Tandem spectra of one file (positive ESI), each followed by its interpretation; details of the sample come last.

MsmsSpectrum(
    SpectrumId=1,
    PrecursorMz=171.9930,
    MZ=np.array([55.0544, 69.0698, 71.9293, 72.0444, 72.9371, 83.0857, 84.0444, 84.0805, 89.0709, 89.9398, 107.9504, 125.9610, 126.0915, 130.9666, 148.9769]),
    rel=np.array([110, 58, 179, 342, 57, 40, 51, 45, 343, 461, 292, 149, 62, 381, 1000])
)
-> Likely inorganic or metal-containing ion. Elutes at 1.5 min.

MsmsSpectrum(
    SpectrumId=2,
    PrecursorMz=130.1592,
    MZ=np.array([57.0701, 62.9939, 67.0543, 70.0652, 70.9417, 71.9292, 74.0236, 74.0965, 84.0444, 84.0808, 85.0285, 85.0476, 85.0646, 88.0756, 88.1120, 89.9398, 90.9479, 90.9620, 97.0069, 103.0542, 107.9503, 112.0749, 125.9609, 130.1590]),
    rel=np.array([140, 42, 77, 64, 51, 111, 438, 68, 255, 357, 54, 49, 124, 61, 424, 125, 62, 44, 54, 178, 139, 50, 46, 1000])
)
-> Best ion formula, uncertain: C8H20N+. Elutes at 1.5 min.

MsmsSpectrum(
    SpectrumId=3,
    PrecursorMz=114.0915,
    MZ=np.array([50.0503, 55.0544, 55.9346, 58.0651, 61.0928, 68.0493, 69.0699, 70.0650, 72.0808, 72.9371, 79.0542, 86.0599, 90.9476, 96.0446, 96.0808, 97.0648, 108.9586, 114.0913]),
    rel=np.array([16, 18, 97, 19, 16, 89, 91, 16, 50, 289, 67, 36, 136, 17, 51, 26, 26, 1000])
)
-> Ion C6H12NO+, likely [M+H]+ of C6H11NO; structure open. Elutes at 1.6 min.

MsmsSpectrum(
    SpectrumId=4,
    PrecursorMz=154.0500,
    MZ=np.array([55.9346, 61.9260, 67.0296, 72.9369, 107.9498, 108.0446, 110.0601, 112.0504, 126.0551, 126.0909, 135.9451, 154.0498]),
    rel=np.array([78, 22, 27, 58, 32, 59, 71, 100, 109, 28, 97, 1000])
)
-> Ion C7H8NO3+, likely [M+H]+ of C7H7NO3; structure open. Elutes at 1.6 min.

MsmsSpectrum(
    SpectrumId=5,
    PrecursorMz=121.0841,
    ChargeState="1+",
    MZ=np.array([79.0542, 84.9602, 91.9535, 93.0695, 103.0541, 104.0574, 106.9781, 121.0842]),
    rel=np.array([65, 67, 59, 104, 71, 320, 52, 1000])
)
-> The ion is C8H10N+. The selected precursor is its M+1 isotope peak. Elutes at 1.7 min.

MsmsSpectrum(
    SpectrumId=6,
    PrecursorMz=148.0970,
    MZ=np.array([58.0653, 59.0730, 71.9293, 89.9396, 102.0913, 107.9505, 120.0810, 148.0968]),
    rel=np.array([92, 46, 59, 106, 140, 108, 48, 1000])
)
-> The ion is C6H14NO3+. Elutes at 1.8 min.

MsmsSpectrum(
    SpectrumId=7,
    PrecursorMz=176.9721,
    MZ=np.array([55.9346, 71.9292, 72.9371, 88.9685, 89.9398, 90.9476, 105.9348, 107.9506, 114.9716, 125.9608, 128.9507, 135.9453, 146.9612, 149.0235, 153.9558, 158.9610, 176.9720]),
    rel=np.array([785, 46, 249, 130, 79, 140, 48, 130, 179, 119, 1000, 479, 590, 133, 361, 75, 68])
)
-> Likely inorganic or metal-containing ion. Elutes at 1.8 min.

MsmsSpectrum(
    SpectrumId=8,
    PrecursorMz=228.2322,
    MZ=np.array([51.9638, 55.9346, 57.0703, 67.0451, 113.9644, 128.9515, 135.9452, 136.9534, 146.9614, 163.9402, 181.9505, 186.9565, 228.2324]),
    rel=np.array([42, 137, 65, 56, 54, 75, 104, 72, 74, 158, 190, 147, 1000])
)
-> Likely inorganic or metal-containing ion. Elutes at 1.8 min.

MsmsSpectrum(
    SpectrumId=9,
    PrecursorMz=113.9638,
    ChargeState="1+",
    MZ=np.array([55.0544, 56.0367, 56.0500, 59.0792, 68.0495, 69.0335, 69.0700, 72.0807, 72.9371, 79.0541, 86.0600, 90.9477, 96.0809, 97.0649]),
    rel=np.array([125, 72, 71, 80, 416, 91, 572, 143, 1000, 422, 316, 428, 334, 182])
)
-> Likely iron adduct ion: FeC2H4NO+. Elutes at 1.8 min.

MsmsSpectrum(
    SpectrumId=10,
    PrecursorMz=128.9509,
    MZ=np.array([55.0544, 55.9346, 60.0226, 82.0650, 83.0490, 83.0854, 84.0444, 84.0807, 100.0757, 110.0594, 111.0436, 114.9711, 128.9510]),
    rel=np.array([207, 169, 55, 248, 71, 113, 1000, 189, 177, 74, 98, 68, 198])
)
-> No annotation. Elutes at 1.8 min.

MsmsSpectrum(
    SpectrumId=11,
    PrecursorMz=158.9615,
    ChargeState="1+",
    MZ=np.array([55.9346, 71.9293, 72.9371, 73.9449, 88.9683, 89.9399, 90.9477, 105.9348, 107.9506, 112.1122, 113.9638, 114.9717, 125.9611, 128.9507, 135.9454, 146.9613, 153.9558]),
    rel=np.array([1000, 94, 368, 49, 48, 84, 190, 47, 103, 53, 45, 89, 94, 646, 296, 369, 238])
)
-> Likely inorganic or metal-containing ion. Elutes at 1.8 min.

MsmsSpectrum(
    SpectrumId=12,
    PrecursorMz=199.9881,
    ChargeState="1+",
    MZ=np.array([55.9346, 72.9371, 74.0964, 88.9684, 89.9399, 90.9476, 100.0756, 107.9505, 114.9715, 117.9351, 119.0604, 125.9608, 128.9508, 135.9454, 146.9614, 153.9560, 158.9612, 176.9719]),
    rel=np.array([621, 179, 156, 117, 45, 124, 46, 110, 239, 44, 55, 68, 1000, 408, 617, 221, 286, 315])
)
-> Likely inorganic or metal-containing ion. Elutes at 1.9 min.

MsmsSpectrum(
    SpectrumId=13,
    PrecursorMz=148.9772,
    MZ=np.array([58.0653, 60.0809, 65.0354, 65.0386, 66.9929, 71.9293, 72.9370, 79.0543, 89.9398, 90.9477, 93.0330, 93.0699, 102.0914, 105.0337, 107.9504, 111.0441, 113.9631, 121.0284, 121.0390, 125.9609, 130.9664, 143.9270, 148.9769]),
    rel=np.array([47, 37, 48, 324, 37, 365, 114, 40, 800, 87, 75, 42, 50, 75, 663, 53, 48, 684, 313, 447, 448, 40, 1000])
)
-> Likely inorganic or metal-containing ion. Elutes at 1.9 min.

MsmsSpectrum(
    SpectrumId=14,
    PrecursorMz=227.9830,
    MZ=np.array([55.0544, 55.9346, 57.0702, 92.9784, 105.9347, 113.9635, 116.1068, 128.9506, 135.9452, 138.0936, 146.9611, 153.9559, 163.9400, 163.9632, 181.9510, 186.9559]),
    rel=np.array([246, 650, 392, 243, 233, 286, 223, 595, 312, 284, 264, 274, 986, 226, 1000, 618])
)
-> Likely inorganic or metal-containing ion. Elutes at 1.9 min.

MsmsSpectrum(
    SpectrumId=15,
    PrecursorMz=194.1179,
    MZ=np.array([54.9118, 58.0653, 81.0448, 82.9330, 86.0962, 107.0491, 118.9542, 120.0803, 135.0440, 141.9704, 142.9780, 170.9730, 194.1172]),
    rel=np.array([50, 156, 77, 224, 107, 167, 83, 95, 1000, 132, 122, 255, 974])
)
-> Ion C11H16NO2+, likely [M+H]+ of C11H15NO2; structure open. This scan alone may not settle the call. Elutes at 2.0 min.
Peak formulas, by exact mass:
  194.1172 C11H16NO2+ precursor
  135.0440 C8H7O2+
  120.0803 C8H10N+
  107.0491 C7H7O+
  86.0962 C5H12N+
  58.0653 C3H8N+

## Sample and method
Species: Homo sapiens
Acquired on: Q Exactive
Sample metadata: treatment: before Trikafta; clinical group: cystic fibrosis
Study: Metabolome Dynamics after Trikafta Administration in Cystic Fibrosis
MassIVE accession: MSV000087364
